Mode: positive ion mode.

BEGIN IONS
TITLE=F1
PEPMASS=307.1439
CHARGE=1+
56.9657 25
85.0767 189 C4H9N2+
86.0971 24
91.0548 84 C7H7+
105.0704 53 C8H9+
120.0811 42 C8H10N+ (loss of C11H9NO2)
129.0661 54 C5H9N2O2+ (loss of C14H10)
178.0779 429 C14H10+•
179.0857 999 C14H11+ (loss of C5H8N2O2)
180.0889 65
230.1656 23
286.3439 24
290.2123 62
END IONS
Ion C19H19N2O2+, likely [M+H]+ of C19H18N2O2; structure open. Class: Fluorenes. Eluted at 5.7 min. Energy setting: 55.
Structure candidates for C19H18N2O2 [M+H]+, most likely first: 9H-fluoren-9-ylmethyl N-(2-cyanoethyl)-N-methylcarbamate, CN(CCC#N)C(=O)OCC1c2ccccc2-c2ccccc21, p=0.11; N#CCCCNC(=O)OCC1c2ccccc2-c2ccccc21 (in silico), p=0.04; none of these, p=0.85

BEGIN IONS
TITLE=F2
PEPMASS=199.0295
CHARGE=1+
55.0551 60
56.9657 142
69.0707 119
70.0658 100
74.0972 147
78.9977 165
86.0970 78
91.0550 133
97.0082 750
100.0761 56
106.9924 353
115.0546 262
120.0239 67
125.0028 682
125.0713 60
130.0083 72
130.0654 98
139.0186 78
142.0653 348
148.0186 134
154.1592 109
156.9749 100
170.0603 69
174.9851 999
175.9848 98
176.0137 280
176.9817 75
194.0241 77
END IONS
Small ions: 91.0550 C7H7+. Eluted at 5.8 min. Energy setting: 55.

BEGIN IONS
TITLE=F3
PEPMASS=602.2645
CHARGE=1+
56.0503 44 C3H6N+
70.0659 999 C4H8N+
72.0815 41 C4H10N+
73.0291 60 C3H5O2+
74.0066 37
84.0450 25
84.0815 23
116.0710 122 C5H10NO2+
120.0810 85 C8H10N+
127.0869 138 C6H11N2O+
167.0816 147 C8H11N2O2+
169.0973 67 C8H13N2O2+
178.0779 188
179.0857 440
217.1341 72 C13H17N2O+
257.0954 21
END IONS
Best ion formula, uncertain: C29H40N5O7S+. The call may need more than this one scan. Eluted at 5.8 min. Energy setting: 55.
Structure candidates for C29H39N5O7S [M+H]+, most likely first: CSCCC(NC(=O)C1CCC(=O)N1)C(=O)N1CCCC1C(=O)NC(Cc1ccccc1)C(=O)N1CCCC1C(=O)O (in silico), p=0.13; none of these, p=0.87

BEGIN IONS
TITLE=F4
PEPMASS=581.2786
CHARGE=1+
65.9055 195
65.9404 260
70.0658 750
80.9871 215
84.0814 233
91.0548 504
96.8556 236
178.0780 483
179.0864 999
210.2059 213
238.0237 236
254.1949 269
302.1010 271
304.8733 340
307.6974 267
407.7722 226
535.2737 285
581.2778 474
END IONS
Small ions: 91.0548 C7H7+, 84.0814 C5H10N+, 70.0658 C4H8N+. Possible markers: 91.0548 (benzyl or tropylium), 84.0814 (lysine or pipecolate immonium), 70.0658 (proline immonium). Eluted at 5.8 min. Energy setting: 55.

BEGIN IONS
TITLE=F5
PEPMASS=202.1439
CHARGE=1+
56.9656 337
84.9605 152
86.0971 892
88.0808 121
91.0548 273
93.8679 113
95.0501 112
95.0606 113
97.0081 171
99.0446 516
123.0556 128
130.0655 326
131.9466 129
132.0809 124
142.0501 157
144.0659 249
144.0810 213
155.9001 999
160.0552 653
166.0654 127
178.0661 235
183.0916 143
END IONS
Best ion formula, uncertain: C10H20NO3+. Much of the strong signal is not assigned to this ion. Eluted at 5.8 min. Energy setting: 55.

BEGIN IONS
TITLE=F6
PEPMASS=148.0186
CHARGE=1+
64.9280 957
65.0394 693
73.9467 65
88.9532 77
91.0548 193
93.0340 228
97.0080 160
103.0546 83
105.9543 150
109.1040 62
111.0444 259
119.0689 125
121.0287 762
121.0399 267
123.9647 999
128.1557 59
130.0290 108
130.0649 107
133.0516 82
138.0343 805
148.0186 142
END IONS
Small ions: 65.0394 C5H5+. Eluted at 5.8 min. Energy setting: 55.

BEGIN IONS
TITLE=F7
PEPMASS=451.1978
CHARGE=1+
70.0659 193 C4H8N+
114.0666 89 C4H8N3O+
116.0710 27
138.1030 21
166.0977 87 C8H12N3O+
178.0779 526 C14H10+•
179.0858 999 C14H11+
180.0891 61
184.1083 26
255.1088 21
304.8785 24
END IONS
Best ion formula, uncertain: C24H27N4O5+. Class: Fluorenes. Eluted at 5.8 min. Energy setting: 55.

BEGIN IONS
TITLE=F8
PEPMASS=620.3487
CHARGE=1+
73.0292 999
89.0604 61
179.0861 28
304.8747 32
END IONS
Candidate ion formulas, none certain: C26H54NO15+, score 0.59; C39H46N3O4+, score 0.18. The first would be C26H50O15 as [M+NH4]+. Under C26H54NO15+: fragment formulas: 89.0604 C4H9O2+, 73.0292 C3H5O2+. Eluted at 5.8 min. Energy setting: 55.

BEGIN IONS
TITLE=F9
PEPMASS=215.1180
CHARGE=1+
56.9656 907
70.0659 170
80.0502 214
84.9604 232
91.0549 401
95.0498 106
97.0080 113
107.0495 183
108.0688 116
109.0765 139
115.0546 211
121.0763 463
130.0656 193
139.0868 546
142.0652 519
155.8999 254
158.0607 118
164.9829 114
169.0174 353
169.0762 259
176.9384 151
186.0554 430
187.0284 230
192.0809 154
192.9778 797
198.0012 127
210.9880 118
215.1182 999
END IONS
Best ion formula, uncertain: C13H15N2O+. This scan alone may not settle the call. Eluted at 5.8 min. Energy setting: 55.

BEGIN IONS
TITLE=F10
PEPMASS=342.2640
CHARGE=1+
55.0187 28
55.0551 125 C4H7+
57.0708 44 C4H9+
69.0707 999 C5H9+
70.0659 43 C4H8N+
83.0863 161 C6H11+
84.0814 35
87.0448 37
91.0549 33
97.1017 86 C7H13+
99.0446 545 C5H7O2+
111.1172 56 C8H15+
115.0393 130 C5H7O3+
126.0553 48 C6H8NO2+
130.0655 33
139.0028 38
144.0656 38
159.0654 308 C7H11O4+ (loss of C12H25N)
178.0780 33
183.0588 54
193.0762 92
202.1077 37
210.2219 66 C14H28N+ (loss of C5H8O4)
257.0923 59
299.0497 63
304.8819 46
317.0605 46
342.2638 85 C19H36NO4+ (precursor)
END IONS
Best ion formula, uncertain: C19H36NO4+. Eluted at 5.8 min. Energy setting: 55.

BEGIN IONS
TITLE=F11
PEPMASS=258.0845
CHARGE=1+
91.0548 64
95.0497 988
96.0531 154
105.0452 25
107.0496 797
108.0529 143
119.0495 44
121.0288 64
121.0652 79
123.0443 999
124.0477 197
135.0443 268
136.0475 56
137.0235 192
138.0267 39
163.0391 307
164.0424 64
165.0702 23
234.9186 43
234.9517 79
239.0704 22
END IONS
[M+H]+ of C15H12O4, probably Dihydrodaidzein, O=C1c2ccc(O)cc2OCC1c1ccc(O)cc1. Class: Isoflavonoids. The selected precursor is its M+1 isotope peak. Eluted at 5.8 min. Energy setting: 55.

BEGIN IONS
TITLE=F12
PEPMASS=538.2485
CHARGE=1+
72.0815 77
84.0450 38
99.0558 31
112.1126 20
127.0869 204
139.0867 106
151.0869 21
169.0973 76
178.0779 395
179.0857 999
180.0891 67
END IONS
Small ions: 139.0867 C7H11N2O+, 127.0869 C6H11N2O+, 72.0815 C4H10N+. Candidate ion formulas, none certain: C28H36N5O4S+, score 0.09. Eluted at 5.8 min. Energy setting: 55.

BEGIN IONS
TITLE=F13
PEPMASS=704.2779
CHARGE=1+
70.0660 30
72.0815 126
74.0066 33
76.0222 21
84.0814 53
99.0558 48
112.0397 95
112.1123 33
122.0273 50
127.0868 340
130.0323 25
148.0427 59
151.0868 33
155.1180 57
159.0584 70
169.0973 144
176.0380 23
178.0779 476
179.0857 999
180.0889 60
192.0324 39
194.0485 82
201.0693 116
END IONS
Small ions: 127.0868 C6H11N2O+, 112.0397 C5H6NO2+, 84.0814 C5H10N+, 72.0815 C4H10N+. Eluted at 5.9 min. Energy setting: 55.

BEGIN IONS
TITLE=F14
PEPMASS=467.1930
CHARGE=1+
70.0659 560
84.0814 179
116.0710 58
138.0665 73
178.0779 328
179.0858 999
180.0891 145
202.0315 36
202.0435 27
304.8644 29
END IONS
Small ions: 138.0665 C6H8N3O+, 116.0710 C5H10NO2+, 84.0814 C5H10N+, 70.0659 C4H8N+. Possible markers: 84.0814 (lysine or pipecolate immonium), 70.0659 (proline immonium). Eluted at 5.9 min. Energy setting: 55.

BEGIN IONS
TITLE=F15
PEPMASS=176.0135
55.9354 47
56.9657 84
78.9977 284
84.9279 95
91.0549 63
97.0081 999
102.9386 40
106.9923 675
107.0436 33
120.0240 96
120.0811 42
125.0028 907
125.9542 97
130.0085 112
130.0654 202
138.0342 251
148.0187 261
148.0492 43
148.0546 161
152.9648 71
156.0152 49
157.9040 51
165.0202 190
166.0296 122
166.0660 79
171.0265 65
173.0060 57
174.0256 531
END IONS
Neutral losses: CO to 148.0187, CH2O2 to 130.0085. Eluted at 5.9 min. Energy setting: 55.

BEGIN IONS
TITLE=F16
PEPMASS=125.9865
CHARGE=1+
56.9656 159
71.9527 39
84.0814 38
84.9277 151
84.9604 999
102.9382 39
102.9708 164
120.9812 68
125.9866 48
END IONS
Likely calcium adduct ion: CaC3H4NO2+. Eluted at 5.9 min. Energy setting: 55.

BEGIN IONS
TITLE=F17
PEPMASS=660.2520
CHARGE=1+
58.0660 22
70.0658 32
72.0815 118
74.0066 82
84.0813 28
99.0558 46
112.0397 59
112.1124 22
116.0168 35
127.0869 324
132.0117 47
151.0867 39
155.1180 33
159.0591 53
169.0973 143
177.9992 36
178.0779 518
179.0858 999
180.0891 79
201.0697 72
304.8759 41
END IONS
Small ions: 127.0869 C6H11N2O+, 112.0397 C5H6NO2+, 72.0815 C4H10N+. Eluted at 5.9 min. Energy setting: 55.

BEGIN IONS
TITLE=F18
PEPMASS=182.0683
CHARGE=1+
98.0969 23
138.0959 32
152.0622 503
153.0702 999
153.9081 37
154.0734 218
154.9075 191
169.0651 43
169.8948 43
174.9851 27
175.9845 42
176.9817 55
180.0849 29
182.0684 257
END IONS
Tentatively Fluorenone, O=C1c2ccccc2-c2ccccc21 (C13H8O, [M+H]+). The selected precursor is its M+1 isotope peak. Eluted at 5.9 min. Energy setting: 55.

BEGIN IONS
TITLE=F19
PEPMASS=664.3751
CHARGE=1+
70.0658 25
73.0291 999 C3H5O2+
89.0604 47 C4H9O2+
178.0779 22
179.0856 36
END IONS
Ion C28H58NO16+, likely [M+NH4]+ of C28H54O16; structure open. Class: Carboxylic acids and derivatives. Eluted at 5.9 min. Energy setting: 55.
Structure candidates for C28H54O16 [M+NH4]+, most likely first: O=C(O)CCOCCOCCOCCOCCOCCOCCOCCOCCOCCOCCOCCOCCC(=O)O, p=0.28; O=COCCOCCOCCOCCOCCOCCOCCOCCOCCOCCOCCOCCOCCOC=O (in silico), p=0.06; none of these, p=0.66

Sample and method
Organism: Bacteroides fragilis
Instrument: Thermo Q-Exactive HF
Strain: ATCC 25285
Method: Fmoc-derivatization-LC-HRMS
Treatment: 13C-labelled inulin tracer
Material: microbial cells
Time: 24 h
Sample: sample source: Bacteroides fragilis cells
Data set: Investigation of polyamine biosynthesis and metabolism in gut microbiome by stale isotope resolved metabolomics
